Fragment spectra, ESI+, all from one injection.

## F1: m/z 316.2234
55.0548  36, 60.0449  21, 70.0655  46 [C4H8N+], 72.0811  1000 [C4H10N+], 73.0844  36, 86.0965  96 [C5H12N+], 87.0442  310 [C4H7O2+], 107.0493  95 [C7H7O+], 111.0443  22, 116.0708  438 [C5H10NO2+], 150.0776  164, 155.1181  21, 163.0980  20, 171.1494  779 [C9H19N2O+], 172.1526  101, 173.1288  219 [C8H17N2O2+], 174.1320  29, 175.0872  36, 175.0968  69 [C8H15O4+], 192.1248  107, 199.1446  329 [C10H19N2O2+], 200.1481  40, 201.1236  37, 210.1353  207, 217.0977  27, 217.1547  73 [C10H21N2O3+ loss of C5H9NO]
Annotation: [M+H]+ of C15H29N3O4; a weak lead is CC(C)C(N)C(=O)NC(C(=O)NC(C(=O)O)C(C)C)C(C)C or something close to it. Class: Polypeptides. Confidence 0.68. Retention 2.0 min.
Ranked candidates for C15H29N3O4 [M+H]+: CC(C)C(N)C(=O)NC(C(=O)NC(C(=O)O)C(C)C)C(C)C: 0.68 | something else: 0.32

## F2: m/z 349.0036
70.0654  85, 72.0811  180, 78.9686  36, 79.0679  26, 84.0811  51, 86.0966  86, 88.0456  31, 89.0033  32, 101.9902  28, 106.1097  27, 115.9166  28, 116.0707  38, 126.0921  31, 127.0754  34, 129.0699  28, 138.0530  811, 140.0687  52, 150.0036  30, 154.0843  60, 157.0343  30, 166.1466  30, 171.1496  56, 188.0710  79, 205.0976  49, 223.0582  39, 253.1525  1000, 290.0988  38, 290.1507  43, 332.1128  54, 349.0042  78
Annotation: Best ion formula, uncertain: C11H10N4NaO4S2+. Another ion of the same compound would help confirm this. Retention 2.0 min.

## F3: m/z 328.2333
70.0655  126, 72.0811  157, 74.0603  26, 84.0809  21, 86.0966  679, 87.0999  29, 89.0598  135 [C4H9O2+], 103.0391  26, 116.0708  1000, 117.0741  38, 133.0864  102 [C6H13O3+], 166.0500  22, 177.1126  32, 185.1653  455, 186.1685  61, 187.1445  109, 213.1601  201, 214.1635  28, 215.1392  46, 233.0133  45, 234.0169  49, 261.0076  45, 262.0116  73, 263.0038  31, 283.1755  144 [C12H27O7+ loss of C2H7N], 284.1789  21, 310.0142  46, 311.0068  59
Annotation: Best ion formula, uncertain: C14H34NO7+. Class: Organooxygen compounds. A better scan would help confirm this. Confidence 0.87. Retention 2.0 min.

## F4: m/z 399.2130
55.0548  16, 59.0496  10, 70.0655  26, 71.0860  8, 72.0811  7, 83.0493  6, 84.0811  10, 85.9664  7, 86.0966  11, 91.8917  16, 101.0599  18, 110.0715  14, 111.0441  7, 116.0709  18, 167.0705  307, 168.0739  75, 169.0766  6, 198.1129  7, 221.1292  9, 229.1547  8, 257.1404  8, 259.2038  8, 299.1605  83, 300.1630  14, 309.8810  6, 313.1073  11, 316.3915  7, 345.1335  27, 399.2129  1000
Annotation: Ranked ion formulas (unconfirmed): C19H31N2O7+ (74% of fragment height). Assuming C19H31N2O7+: fragment formulas: 299.1605 C14H23N2O5+, 167.0705 C9H11O3+, 116.0709 C5H10NO2+, 101.0599 C5H9O2+, 70.0655 C4H8N+, 55.0548 C4H7+. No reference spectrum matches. Retention 2.0 min.

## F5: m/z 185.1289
55.0548  131 [C4H7+], 60.0449  25, 83.0857  261 [C6H11+], 84.9599  37, 109.0650  49 [C7H9O+ loss of C2H8N2O], 111.0443  27, 123.0808  30, 126.0917  1000 [C7H12NO+ loss of C2H5NO], 127.0949  80, 140.1075  23, 149.0711  20, 151.0757  50, 155.0341  28, 168.1022  66 [C9H14NO2+ loss of NH3], 169.0862  39, 185.1289  301 [precursor]
Annotation: Ion C9H17N2O2+, likely [M+H]+ of C9H16N2O2; structure open. Confidence 0.76. Retention 2.0 min.

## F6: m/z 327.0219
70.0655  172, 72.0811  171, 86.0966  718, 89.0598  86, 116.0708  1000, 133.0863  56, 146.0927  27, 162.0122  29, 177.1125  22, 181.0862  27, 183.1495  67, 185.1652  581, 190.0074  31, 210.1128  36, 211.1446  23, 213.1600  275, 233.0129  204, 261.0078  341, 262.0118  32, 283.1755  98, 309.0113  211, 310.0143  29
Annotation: Best ion formula, uncertain: C11H11N4O4S2+. A better scan would help confirm this. Retention 2.0 min.

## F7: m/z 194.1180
58.0656  140 [C3H8N+], 60.0814  21, 73.0287  69 [C3H5O2+], 85.9454  18, 87.0441  24 [C4H7O2+], 89.0598  359, 92.9561  18, 98.0601  19, 107.0493  44 [C7H7O+ loss of C4H9NO], 107.0703  31, 107.0856  20, 108.0446  25 [C6H6NO+ loss of C5H10O], 109.1013  22 [C8H13+ loss of C3H3NO2], 109.9590  52, 121.0762  24, 131.0859  27 [C10H11+ loss of CH5NO2], 131.9508  22, 133.0862  82, 133.1013  27 [C10H13+ loss of CH3NO2], 135.0443  543 [C8H7O2+ loss of C3H9N], 135.0807  36 [C9H11O+ loss of C2H5NO], 135.1167  20, 136.0478  48, 136.0764  30 [C8H10NO+ loss of C3H6O], 141.9706  32, 148.1123  19, 149.0601  34 [C9H9O2+ loss of C2H7N], 149.0712  47, 149.0964  35 [C10H13O+ loss of CH3NO], 150.0914  41 [C9H12NO+ loss of C2H4O], 152.1117  19, 155.8864  18, 170.9732  63, 172.9772  23, 178.0864  44 [C10H12NO2+ loss of CH4], 194.1180  1000 [precursor]
Annotation: Best ion formula, uncertain: C11H16NO2+. Confidence 0.66. Retention 1.9 min.
Ranked candidates for C11H16NO2 [M]+: (3-carboxyphenyl)methyl-trimethylazanium, C[N+](C)(C)Cc1cccc(C(=O)O)c1: 0.29 | (4-carboxyphenyl)methyl-trimethylazanium, C[N+](C)(C)Cc1ccc(C(=O)O)cc1: 0.05 | something else: 0.66

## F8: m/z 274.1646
57.9082  193, 59.0496  270 [C3H7O+], 70.0655  229 [C4H8N+], 71.0495  253 [C4H7O+], 86.0963  230 [C5H12N+], 87.0122  270, 93.0574  723 [C6H7N+•], 94.0607  263, 98.0967  344 [C6H12N+], 99.0440  379 [C5H7O2+], 109.0761  258, 117.0548  650 [C5H9O3+], 120.0685  455, 121.0761  279, 123.0807  332 [C8H11O+], 140.1072  380 [C8H14NO+], 158.1178  1000 [C8H16NO2+], 179.1068  236 [C11H15O2+ loss of C2H9NO3], 201.1059  229, 257.1393  264 [C13H21O5+ loss of NH3], 268.7556  248
Annotation: Ion C13H24NO5+, likely [M+H]+ of C13H23NO5; structure open. A better scan would help confirm this. Confidence 0.74. Retention 1.9 min.

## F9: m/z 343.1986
70.0655  149 [C4H8N+], 72.0811  33, 84.0810  26, 86.0966  192 [C5H12N+], 87.0442  28, 89.0597  56 [C4H9O2+], 98.0602  20, 103.0391  40 [C4H7O3+], 105.0337  28, 114.0663  40 [C4H8N3O+], 116.0708  971 [C5H10NO2+], 117.0743  29, 117.0912  93 [C6H13O2+], 118.0864  25, 118.0945  20, 127.0756  32, 133.0863  42 [C6H13O3+], 138.0917  21, 141.1025  37, 146.0927  58 [C5H12N3O2+], 155.1184  26, 163.0755  60 [C10H11O2+], 163.0967  22, 183.1131  68 [C9H15N2O2+], 198.1130  19, 200.1401  96 [C9H18N3O2+], 201.1239  335 [C9H17N2O3+], 226.1190  35, 228.1345  29, 229.1179  47 [C10H17N2O4+], 297.1546  30, 343.1982  1000 [precursor]
Annotation: Ion C15H27N4O5+, likely [M+H]+ of C15H26N4O5; structure open. Confidence 0.74. Retention 2.0 min.

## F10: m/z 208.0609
59.0496  43, 84.9598  116, 85.0284  25, 87.0442  23, 99.0442  24, 109.0650  32, 118.0652  38, 123.0808  42, 125.9864  27, 130.0502  68, 136.0760  20, 143.9972  34, 148.1124  26, 149.0600  49 [C9H9O2+ loss of CHNO2], 149.0964  33, 149.1073  20, 151.1122  24, 162.0551  1000 [C9H8NO2+ loss of CH2O2], 163.0586  110, 163.1117  21, 163.1231  22, 164.0707  27, 177.0550  29, 190.1231  32, 192.0657  26, 192.1135  22, 208.0608  149 [precursor]
Annotation: Ion C10H10NO4+, likely [M+H]+ of C10H9NO4; structure open. Confidence 0.87. Retention 2.0 min.

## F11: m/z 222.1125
58.0656  502 [C3H8N+], 59.0734  48, 60.0812  39, 73.0287  42 [C3H5O2+], 79.0545  24, 86.0965  25, 87.0442  36, 89.0598  36, 91.0543  182 [C7H7+], 93.0700  121 [C7H9+], 99.0441  36, 113.9638  32, 119.0494  456 [C8H7O+], 121.0649  77 [C8H9O+], 121.1016  25, 135.0444  88 [C8H7O2+ loss of C4H9NO], 136.1124  58 [C9H14N+ loss of C3H2O3], 141.9589  55, 155.9749  40, 156.9832  23, 159.9692  35, 163.0390  104 [C9H7O3+ loss of C3H9N], 163.1231  1000, 164.1265  116, 165.0548  175 [C9H9O3+ loss of C3H7N], 176.0712  25, 177.9565  58, 178.0861  22, 178.1229  439 [C11H16NO+ loss of CO2], 179.1258  45, 187.1335  29, 200.9734  39, 204.0663  43, 205.1358  24, 205.1451  112, 222.1127  978 [precursor]
Annotation: Best ion formula, uncertain: C12H16NO3+. Confidence 0.84. Retention 1.9 min.

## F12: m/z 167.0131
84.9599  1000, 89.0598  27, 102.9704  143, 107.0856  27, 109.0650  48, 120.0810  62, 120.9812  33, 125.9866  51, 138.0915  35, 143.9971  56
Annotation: Likely inorganic or metal-containing ion. Confidence 0.80. Retention 2.0 min.

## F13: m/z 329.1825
55.0547  18, 70.0654  90 [C4H8N+], 74.0603  66 [C3H8NO+], 84.0809  25 [C5H10N+], 86.0602  15, 86.0966  47 [C5H12N+], 87.0442  35 [C4H7O2+], 89.0598  527 [C4H9O2+], 90.0631  38, 91.8924  16, 99.0444  13, 100.0760  18, 101.0599  18, 101.0711  37 [C4H9N2O+], 103.0392  34 [C4H7O3+], 116.0708  384 [C5H10NO2+], 126.0923  13, 133.0862  395 [C6H13O3+], 134.0898  34, 142.1230  15, 166.0978  19, 177.1124  74 [C8H17O4+], 177.9976  13, 187.1445  232 [C9H19N2O2+], 212.1034  30 [C9H14N3O3+], 215.1395  77 [C10H19N2O3+], 217.1298  20, 229.1546  14, 237.9352  14, 239.1490  17, 265.1415  13, 283.1753  403, 284.1783  88, 304.8966  14, 311.0060  23, 329.1824  1000 [precursor]
Annotation: Best ion formula, uncertain: C14H25N4O5+. A better scan would help confirm this. Confidence 0.70. Retention 1.9 min.
Ranked candidates for C14H24N4O5 [M+H]+: CC(N)C(=O)NC(C)C(=O)NC(C)C(=O)N1CCCC1C(=O)O: 0.22 | Asn-Val-Pro, CC(C)C(NC(=O)C(N)CC(N)=O)C(=O)N1CCCC1C(=O)O: 0.05 | something else: 0.73

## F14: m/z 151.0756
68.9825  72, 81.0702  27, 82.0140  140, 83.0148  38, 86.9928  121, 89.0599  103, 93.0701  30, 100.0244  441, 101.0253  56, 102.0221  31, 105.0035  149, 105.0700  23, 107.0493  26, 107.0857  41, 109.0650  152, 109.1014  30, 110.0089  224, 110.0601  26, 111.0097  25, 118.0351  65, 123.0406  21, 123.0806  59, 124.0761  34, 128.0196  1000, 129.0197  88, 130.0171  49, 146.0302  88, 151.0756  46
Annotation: Best ion formula, uncertain: C9H11O2+. A better scan would help confirm this. Much of the strong signal is not assigned to this ion. Retention 2.0 min.

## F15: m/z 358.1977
70.0655  134 [C4H8N+], 72.0812  23, 84.0446  65 [C4H6NO+], 86.0966  214 [C5H12N+], 102.0551  68 [C4H8NO2+], 116.0709  1000 [C5H10NO2+], 117.0742  55, 129.0661  63 [C5H9N2O2+], 132.1023  59 [C6H14NO2+], 141.0662  24, 170.1178  30, 182.1294  42 [C9H16N3O+], 183.1132  44 [C9H15N2O2+], 197.1291  130 [C10H17N2O2+], 215.1393  288 [C10H19N2O3+], 216.1432  38, 225.1237  35, 243.1341  64 [C11H19N2O4+]
Annotation: [M+H]+ of C16H27N3O6; a weak lead is Glu-Ile-Pro, CCC(C)C(NC(=O)C(N)CCC(=O)O)C(=O)N1CCCC1C(=O)O or something close to it. Class: Carboxylic acids and derivatives. Confidence 0.51. Retention 2.0 min.
Ranked candidates for C16H27N3O6 [M+H]+: Glu-Ile-Pro, CCC(C)C(NC(=O)C(N)CCC(=O)O)C(=O)N1CCCC1C(=O)O: 0.24 | Glu-Leu-Pro, CC(C)CC(NC(=O)C(N)CCC(=O)O)C(=O)N1CCCC1C(=O)O: 0.11 | something else: 0.65

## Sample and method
Sample origin: Homo sapiens
MS platform: Q Exactive
Study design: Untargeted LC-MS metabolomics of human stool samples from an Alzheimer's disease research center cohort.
Material: stool
Title: U19 Stanford ADRC Samples
Tags: metabolomics, stool samples
